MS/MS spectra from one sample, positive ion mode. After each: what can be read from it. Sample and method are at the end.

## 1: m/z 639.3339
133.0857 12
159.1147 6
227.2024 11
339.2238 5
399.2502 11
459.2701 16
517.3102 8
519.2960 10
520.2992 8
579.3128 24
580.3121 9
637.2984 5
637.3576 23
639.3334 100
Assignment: Best ion formula, uncertain: C31H52NaO12+. This scan alone may not settle the call. Confidence 0.77. tR 6.5 min.
Fragment ions: 133.0857 C6H13O3+ | 399.2502 C23H36NaO4+ | 459.2701 C25H40NaO6+ | 517.3102 C28H46NaO7+ | 519.2960 C29H43O8+ | 579.3128 C29H48NaO10+ | 639.3334 C31H52NaO12+ (precursor)

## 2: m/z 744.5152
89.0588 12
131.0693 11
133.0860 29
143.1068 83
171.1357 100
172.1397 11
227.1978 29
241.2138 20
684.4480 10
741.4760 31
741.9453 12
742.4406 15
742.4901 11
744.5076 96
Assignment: Ion formula C36H74NO14+; adduct and structure open. This scan alone may not settle the call. tR 6.5 min.

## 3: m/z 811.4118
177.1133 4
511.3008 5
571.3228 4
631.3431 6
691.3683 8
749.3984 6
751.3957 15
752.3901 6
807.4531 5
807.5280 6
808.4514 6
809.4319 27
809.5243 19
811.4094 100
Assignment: Best ion formula, uncertain: C39H64NaO16+. This scan alone may not settle the call. tR 6.5 min.

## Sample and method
Source: Homo sapiens
Acquired on: maXis
Study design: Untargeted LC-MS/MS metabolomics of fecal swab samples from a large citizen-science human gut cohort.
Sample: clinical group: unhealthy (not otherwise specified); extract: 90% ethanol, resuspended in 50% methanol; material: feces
Dataset: AmericanGut3K dataset
Keywords: Fecal
